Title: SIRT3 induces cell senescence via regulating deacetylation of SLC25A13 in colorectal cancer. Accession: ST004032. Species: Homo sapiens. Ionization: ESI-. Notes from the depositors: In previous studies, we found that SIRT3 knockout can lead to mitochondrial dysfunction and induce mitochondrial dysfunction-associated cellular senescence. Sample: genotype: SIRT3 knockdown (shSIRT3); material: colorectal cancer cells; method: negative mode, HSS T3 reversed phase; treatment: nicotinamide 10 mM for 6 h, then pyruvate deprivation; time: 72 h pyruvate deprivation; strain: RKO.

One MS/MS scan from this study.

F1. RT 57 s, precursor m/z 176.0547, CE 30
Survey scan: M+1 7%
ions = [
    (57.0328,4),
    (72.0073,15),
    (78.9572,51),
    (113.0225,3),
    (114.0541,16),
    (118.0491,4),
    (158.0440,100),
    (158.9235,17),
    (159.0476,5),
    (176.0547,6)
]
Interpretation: Ion formula probably C6H10NO5-. Confidence 0.80.
Assigned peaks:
- 176.0547: C6H10NO5- precursor
- 158.0440: C6H8NO4- (loss of H2O)
